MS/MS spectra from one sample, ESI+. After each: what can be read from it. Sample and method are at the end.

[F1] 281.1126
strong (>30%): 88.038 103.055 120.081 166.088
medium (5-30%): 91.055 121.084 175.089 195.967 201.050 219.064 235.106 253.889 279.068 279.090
Fragment formulas: 201.050 C7H9N2O5+, 120.081 C8H10N+, 103.055 C8H7+, 88.038 C3H6NO2+. [M+H]+ of C13H16N2O5; a weak lead is Asp-Phe, NC(CC(=O)O)C(=O)NC(Cc1ccccc1)C(=O)O or something close to it. RT = 73 s

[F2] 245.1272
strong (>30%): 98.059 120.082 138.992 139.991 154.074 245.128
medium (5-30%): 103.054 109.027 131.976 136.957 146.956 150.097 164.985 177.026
Peaks explained: 120.082 C8H10N+, 103.054 C8H7+, 98.059 C5H8NO+. [M+H]+ of C14H16N2O2; a weak lead is cyclo(L-Phe-D-Pro), O=C1NC(Cc2ccccc2)C(=O)N2CCCC12 or something close to it. RT = 77 s

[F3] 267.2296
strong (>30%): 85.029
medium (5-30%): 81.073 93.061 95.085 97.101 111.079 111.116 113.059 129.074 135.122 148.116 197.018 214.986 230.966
Tentative composition C17H31O2+. This scan alone may not settle the call. RT = 109 s.
Candidates for C17H30O2 [M+H]+, with the chance of each: Hydroprene, CCOC(=O)C=C(C)C=CCC(C)CCCC(C)C, p=23% | not listed, p=77%

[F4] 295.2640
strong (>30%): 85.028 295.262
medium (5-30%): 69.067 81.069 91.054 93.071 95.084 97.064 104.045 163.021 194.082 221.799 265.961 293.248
C19H35O2+; most likely C19H34O2 as [M+H]+. No structure assigned. This scan alone may not settle the call. RT = 112 s.
Candidates for C19H34O2 [M+H]+, with the chance of each: 6-methyl-2-tridecyl-2,3-dihydropyran-4-one, CCCCCCCCCCCCCC1CC(=O)C=C(C)O1, p=47% | not listed, p=53%

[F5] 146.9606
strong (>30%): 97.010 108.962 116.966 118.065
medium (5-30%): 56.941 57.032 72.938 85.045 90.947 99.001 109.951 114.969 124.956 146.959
Tentative composition C2H5Cl2O3+. This ion alone may not settle the call. Much of the strong signal is not assigned to this ion. RT = 185 s

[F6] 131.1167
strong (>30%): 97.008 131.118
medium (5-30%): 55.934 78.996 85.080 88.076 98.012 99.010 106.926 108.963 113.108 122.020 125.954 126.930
Small ions: 88.076 C4H10NO+. RT = 305 s

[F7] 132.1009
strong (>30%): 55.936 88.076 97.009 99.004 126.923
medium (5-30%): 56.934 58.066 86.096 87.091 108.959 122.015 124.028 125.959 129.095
Mass differences fit CH2O2 to 86.096. Tentative composition C6H14NO2+. This scan alone may not settle the call. Much of the strong signal is not assigned to this ion. RT = 307 s

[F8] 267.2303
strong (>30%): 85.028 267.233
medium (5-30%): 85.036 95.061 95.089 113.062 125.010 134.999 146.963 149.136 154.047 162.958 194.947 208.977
Tentative composition C17H31O2+. This scan alone may not settle the call. RT = 322 s

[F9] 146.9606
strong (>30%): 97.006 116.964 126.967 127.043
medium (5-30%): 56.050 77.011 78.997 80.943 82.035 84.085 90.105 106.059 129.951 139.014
Tentative composition C2H5Cl2O3+. This ion alone may not settle the call. Much of the strong signal is not assigned to this ion. RT = 325 s

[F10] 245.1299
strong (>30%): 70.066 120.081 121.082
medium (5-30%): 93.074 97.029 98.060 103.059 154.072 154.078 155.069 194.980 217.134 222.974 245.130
Mass differences fit CO to 217.134. Small ions: 120.081 C8H10N+, 98.060 C5H8NO+, 97.029 C5H5O2+. Commonly read as 120.081 (phenylalanine immonium), though other structures fit. RT = 382 s

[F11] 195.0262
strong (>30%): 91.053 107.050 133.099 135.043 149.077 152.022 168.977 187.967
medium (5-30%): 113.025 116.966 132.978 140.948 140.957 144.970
Unknown. RT = 395 s

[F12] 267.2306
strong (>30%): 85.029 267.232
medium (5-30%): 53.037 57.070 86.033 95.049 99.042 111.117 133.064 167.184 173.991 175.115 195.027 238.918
Assigned ions: 111.117 C8H15+, 95.049 C6H7O+, 85.029 C4H5O2+. Tentative composition C17H31O2+. RT = 409 s

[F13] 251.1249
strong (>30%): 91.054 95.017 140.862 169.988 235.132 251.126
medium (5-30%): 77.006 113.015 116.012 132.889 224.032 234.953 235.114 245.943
Tentative composition C12H20NaO4+. Much of the strong signal is not assigned to this ion. RT = 449 s

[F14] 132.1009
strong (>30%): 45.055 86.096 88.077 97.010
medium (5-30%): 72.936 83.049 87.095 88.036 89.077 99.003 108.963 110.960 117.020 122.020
Mass differences fit CH2O2 to 86.096. Tentative composition C6H14NO2+. This scan alone may not settle the call. Much of the strong signal is not assigned to this ion. RT = 474 s

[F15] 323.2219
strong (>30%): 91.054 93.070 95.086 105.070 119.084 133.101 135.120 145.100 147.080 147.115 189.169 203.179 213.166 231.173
Fragment formulas: 231.173 C16H23O+, 95.086 C7H11+, 91.054 C7H7+. The ion is C19H31O4+. RT = 523 s

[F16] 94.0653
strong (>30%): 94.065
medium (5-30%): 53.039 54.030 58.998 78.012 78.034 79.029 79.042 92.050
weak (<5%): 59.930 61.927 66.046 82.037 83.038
Peaks explained: 78.034 C5H4N+, 53.039 C4H5+. Tentative composition C6H8N+. RT = 533 s

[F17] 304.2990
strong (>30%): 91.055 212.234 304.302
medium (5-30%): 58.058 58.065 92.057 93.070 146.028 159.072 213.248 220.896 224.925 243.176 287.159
Small ions: 93.070 C7H9+, 91.055 C7H7+, 58.065 C3H8N+. Commonly read as 91.055 (benzyl or tropylium), though other structures fit. RT = 537 s

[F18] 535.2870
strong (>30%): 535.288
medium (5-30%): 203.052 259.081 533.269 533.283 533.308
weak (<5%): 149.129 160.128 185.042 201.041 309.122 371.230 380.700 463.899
Small ions: 149.129 C6H17N2O2+. RT = 543 s

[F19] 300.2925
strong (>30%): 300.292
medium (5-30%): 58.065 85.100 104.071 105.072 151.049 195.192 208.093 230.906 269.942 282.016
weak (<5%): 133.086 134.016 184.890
Small ions: 58.065 C3H8N+. RT = 555 s

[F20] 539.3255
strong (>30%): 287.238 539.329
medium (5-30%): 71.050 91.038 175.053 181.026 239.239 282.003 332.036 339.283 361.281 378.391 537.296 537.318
Small ions: 91.038 C3H7O3+, 71.050 C4H7O+. RT = 571 s

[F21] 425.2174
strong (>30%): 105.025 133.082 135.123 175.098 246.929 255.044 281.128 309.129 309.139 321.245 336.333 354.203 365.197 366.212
Mass differences fit C2H4O2 to 365.197. RT = 620 s

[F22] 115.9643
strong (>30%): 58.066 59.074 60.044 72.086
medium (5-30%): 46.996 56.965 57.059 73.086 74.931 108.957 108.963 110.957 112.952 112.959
Unassigned. RT = 621 s

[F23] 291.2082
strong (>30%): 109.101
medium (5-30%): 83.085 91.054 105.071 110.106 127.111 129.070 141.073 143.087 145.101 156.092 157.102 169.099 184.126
Small ions: 157.102 C12H13+, 109.101 C8H13+, 91.054 C7H7+. RT = 645 s

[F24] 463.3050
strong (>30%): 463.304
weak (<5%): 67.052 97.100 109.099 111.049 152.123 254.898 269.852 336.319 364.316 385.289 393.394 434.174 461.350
Small ions: 97.100 C7H13+. RT = 649 s

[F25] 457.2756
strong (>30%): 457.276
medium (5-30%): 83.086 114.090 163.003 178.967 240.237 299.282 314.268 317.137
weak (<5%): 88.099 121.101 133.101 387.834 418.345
Small ions: 133.101 C10H13+, 121.101 C9H13+, 83.086 C6H11+. RT = 669 s

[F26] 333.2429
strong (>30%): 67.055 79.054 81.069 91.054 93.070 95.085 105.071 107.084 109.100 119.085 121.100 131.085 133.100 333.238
Small ions: 105.071 C8H9+, 93.070 C7H9+, 91.054 C7H7+. Commonly read as 91.054 (benzyl or tropylium), though other structures fit. RT = 687 s

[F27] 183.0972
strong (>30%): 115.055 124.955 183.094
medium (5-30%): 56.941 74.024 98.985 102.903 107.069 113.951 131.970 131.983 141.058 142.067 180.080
Unknown. RT = 762 s

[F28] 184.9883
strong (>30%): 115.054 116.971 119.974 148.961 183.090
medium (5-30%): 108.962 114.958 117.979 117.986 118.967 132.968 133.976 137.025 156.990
Likely inorganic or metal-containing ion. RT = 940 s

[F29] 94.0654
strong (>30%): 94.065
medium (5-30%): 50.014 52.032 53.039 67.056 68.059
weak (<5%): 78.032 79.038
Mass differences fit HCN to 67.056. The ion is C6H8N+. This scan alone may not settle the call. RT = 945 s

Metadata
Source: Dictyotales
MS platform: UHPLC-ESI-MS qTof
Preparation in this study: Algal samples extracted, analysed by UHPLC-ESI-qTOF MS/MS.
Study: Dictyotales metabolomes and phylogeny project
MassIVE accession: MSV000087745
